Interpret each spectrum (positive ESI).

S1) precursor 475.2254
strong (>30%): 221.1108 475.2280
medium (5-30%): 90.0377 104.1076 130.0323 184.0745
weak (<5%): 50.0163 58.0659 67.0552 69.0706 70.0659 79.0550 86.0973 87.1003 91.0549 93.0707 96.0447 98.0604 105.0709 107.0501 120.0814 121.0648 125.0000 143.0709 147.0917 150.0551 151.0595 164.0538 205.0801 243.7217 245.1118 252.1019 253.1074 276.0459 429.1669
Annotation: Candidate ion formulas, none certain: C25H35N2O5S+ 0.54. If C25H35N2O5S+: assigned ions: 253.1074 C13H17O5+, 252.1019 C16H14NO2+, 245.1118 C14H17N2S+, 221.1108 C12H17N2S+, 205.0801 C11H13N2S+, 150.0551 C8H8NO2+, 147.0917 C9H11N2+, 143.0709 C7H11O3+, 130.0323 C5H8NOS+, 120.0814 C8H10N+, 107.0501 C7H7O+, 105.0709 C8H9+, 104.1076 C5H14NO+, 98.0604 C5H8NO+, 96.0447 C5H6NO+, 91.0549 C7H7+, 90.0377 C3H8NS+, 86.0973 C5H12N+, 79.0550 C6H7+, 69.0706 C5H9+, 58.0659 C3H8N+. RT 148 s.

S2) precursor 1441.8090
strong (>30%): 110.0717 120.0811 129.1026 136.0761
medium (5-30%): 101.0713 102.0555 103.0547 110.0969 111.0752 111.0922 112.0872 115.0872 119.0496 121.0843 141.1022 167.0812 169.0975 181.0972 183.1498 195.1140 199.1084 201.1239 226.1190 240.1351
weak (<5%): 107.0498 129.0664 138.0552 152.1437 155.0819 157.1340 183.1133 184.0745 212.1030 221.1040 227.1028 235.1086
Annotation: Small ions: 120.0811 C8H10N+, 115.0872 C5H11N2O+, 112.0872 C5H10N3+, 111.0922 C6H11N2+, 110.0969 C7H12N+, 110.0717 C5H8N3+, 103.0547 C8H7+, 102.0555 C4H8NO2+, 101.0713 C4H9N2O+. Often a marker: 120.0811 (phenylalanine immonium), 110.0717 (histidine immonium); isomers are possible. RT 360 s.

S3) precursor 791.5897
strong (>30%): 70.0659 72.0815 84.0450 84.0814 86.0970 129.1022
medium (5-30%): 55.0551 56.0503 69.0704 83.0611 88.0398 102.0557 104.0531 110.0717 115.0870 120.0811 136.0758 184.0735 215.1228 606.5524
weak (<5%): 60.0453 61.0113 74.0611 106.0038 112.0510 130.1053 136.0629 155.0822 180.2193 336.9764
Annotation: Small ions: 120.0811 C8H10N+, 115.0870 C5H11N2O+, 110.0717 C5H8N3+, 102.0557 C4H8NO2+, 88.0398 C3H6NO2+, 86.0970 C5H12N+, 84.0814 C5H10N+, 84.0450 C4H6NO+, 83.0611 C4H7N2+, 72.0815 C4H10N+, 70.0659 C4H8N+, 69.0704 C5H9+, 56.0503 C3H6N+, 55.0551 C4H7+. Often a marker: 110.0717 (histidine immonium), 84.0814 (lysine or pipecolate immonium), 84.0450 (glutamate or glutamine fragment); isomers are possible. RT 363 s.

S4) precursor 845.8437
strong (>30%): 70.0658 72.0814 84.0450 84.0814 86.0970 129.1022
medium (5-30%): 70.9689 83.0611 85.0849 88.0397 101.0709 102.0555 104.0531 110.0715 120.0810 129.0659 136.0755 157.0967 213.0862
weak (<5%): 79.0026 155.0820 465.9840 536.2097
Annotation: Small ions: 129.0659 C5H9N2O2+, 120.0810 C8H10N+, 110.0715 C5H8N3+, 102.0555 C4H8NO2+, 101.0709 C4H9N2O+, 88.0397 C3H6NO2+, 86.0970 C5H12N+, 84.0814 C5H10N+, 84.0450 C4H6NO+, 83.0611 C4H7N2+, 72.0814 C4H10N+, 70.0658 C4H8N+. Often a marker: 110.0715 (histidine immonium), 86.0970 (leucine or isoleucine immonium), 84.0814 (lysine or pipecolate immonium); isomers are possible. RT 364 s.

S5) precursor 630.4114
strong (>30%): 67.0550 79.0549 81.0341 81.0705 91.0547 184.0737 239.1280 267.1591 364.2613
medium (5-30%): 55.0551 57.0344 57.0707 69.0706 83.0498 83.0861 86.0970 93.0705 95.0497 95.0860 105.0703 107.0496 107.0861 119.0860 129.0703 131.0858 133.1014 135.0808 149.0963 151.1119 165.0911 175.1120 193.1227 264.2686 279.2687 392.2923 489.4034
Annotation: Best ion formula, uncertain: C33H61NO8P+. Another ion of the same compound would help confirm this. RT 191 s.
Peak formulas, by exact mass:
- 392.2923 C20H43NO4P+
- 364.2613 C18H39NO4P+
- 279.2687 C19H35O+
- 267.1591 C15H23O4+
- 264.2686 C18H34N+
- 239.1280 C13H19O4+
- 193.1227 C12H17O2+
- 184.0737 C5H15NO4P+
- 175.1120 C12H15O+
- 165.0911 C10H13O2+
- 151.1119 C10H15O+
- 149.0963 C10H13O+
- 135.0808 C9H11O+
- 133.1014 C10H13+
- 131.0858 C10H11+
- 129.0703 C10H9+
- 119.0860 C9H11+
- 107.0861 C8H11+
- 107.0496 C7H7O+
- 105.0703 C8H9+
- 95.0860 C7H11+
- 95.0497 C6H7O+
- 93.0705 C7H9+
- 91.0547 C7H7+
- 86.0970 C5H12N+
- 83.0861 C6H11+
- 83.0498 C5H7O+
- 81.0705 C6H9+
- 81.0341 C5H5O+
- 79.0549 C6H7+
- 69.0706 C5H9+
- 67.0550 C5H7+
- 57.0707 C4H9+
- 57.0344 C3H5O+
- 55.0551 C4H7+

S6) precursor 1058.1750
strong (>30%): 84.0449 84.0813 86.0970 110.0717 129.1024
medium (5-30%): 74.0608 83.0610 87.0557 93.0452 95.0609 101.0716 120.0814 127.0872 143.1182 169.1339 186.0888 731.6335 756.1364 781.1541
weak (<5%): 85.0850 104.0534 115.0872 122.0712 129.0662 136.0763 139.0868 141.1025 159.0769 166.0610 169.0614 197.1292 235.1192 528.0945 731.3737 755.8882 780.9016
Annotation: Small ions: 127.0872 C6H11N2O+, 120.0814 C8H10N+, 110.0717 C5H8N3+, 101.0716 C4H9N2O+, 95.0609 C5H7N2+, 93.0452 C5H5N2+, 87.0557 C3H7N2O+, 86.0970 C5H12N+, 84.0813 C5H10N+, 84.0449 C4H6NO+, 83.0610 C4H7N2+, 74.0608 C3H8NO+. Often a marker: 110.0717 (histidine immonium), 86.0970 (leucine or isoleucine immonium), 84.0813 (lysine or pipecolate immonium); isomers are possible. RT 372 s.

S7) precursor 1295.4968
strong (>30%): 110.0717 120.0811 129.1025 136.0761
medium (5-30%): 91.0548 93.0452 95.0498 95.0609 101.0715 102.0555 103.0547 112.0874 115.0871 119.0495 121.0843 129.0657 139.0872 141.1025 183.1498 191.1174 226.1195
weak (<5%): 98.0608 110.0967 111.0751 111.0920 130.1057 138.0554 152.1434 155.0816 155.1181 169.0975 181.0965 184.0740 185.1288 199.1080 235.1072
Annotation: Small ions: 139.0872 C7H11N2O+, 136.0761 C8H10NO+, 129.0657 C5H9N2O2+, 120.0811 C8H10N+, 115.0871 C5H11N2O+, 112.0874 C5H10N3+, 110.0717 C5H8N3+, 103.0547 C8H7+, 102.0555 C4H8NO2+, 101.0715 C4H9N2O+, 95.0609 C5H7N2+, 95.0498 C6H7O+, 93.0452 C5H5N2+, 91.0548 C7H7+. Often a marker: 136.0761 (tyrosine immonium), 120.0811 (phenylalanine immonium), 110.0717 (histidine immonium); isomers are possible. RT 357 s.

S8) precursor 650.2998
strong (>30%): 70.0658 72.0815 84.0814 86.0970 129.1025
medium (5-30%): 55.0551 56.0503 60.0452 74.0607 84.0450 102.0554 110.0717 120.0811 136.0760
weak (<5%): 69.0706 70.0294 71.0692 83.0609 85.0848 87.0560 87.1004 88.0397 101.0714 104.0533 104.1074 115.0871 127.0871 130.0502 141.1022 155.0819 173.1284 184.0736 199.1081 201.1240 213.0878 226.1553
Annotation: Small ions: 120.0811 C8H10N+, 110.0717 C5H8N3+, 102.0554 C4H8NO2+, 86.0970 C5H12N+, 84.0814 C5H10N+, 84.0450 C4H6NO+, 74.0607 C3H8NO+, 72.0815 C4H10N+, 70.0658 C4H8N+, 60.0452 C2H6NO+, 56.0503 C3H6N+, 55.0551 C4H7+. Often a marker: 110.0717 (histidine immonium), 84.0814 (lysine or pipecolate immonium), 84.0450 (glutamate or glutamine fragment); isomers are possible. Candidate ion formulas, none certain: C42H40N3O4+ 0.09. RT 137 s.

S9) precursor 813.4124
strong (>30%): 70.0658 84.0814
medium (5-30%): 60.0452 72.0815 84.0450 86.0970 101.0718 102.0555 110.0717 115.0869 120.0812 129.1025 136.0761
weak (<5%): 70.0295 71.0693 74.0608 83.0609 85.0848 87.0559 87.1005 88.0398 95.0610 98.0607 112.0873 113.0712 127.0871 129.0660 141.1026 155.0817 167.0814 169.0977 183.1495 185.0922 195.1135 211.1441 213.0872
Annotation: Small ions: 136.0761 C8H10NO+, 120.0812 C8H10N+, 115.0869 C5H11N2O+, 110.0717 C5H8N3+, 102.0555 C4H8NO2+, 101.0718 C4H9N2O+, 86.0970 C5H12N+, 84.0814 C5H10N+, 84.0450 C4H6NO+, 72.0815 C4H10N+, 70.0658 C4H8N+, 60.0452 C2H6NO+. Often a marker: 110.0717 (histidine immonium), 86.0970 (leucine or isoleucine immonium), 84.0814 (lysine or pipecolate immonium); isomers are possible. RT 135 s.

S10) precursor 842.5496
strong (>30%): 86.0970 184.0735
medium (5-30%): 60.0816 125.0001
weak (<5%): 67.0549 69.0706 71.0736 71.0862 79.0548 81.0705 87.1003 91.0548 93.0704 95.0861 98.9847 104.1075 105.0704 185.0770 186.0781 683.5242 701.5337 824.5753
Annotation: Best ion formula, uncertain: C43H82NNaO11P+. Another ion of the same compound would help confirm this. RT 199 s.
Peak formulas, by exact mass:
- 86.0970 C5H12N+
- 60.0816 C3H10N+

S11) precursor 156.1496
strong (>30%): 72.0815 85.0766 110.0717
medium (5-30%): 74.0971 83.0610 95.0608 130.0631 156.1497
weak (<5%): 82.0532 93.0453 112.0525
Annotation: Best ion formula, uncertain: C8H18N3+. RT 17 s.
Peak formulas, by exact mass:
- 156.1497 C8H18N3+ precursor
- 85.0766 C4H9N2+ (C4H9N lost)
- 83.0610 C4H7N2+ (C4H11N lost)
- 74.0971 C4H12N+ (C4H6N2 lost)
- 72.0815 C4H10N+ (C4H8N2 lost)

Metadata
Organism or sample type: Mus musculus
Instrument: Q Exactive Plus
Study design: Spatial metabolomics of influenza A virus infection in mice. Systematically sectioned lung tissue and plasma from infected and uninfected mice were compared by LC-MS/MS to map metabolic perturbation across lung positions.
Treatment: influenza A virus infection
Latitude and longitude as deposited: 35.19 N, 97.44 W
Extract: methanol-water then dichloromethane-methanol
Health: influenza
Material: lung tissue
Method: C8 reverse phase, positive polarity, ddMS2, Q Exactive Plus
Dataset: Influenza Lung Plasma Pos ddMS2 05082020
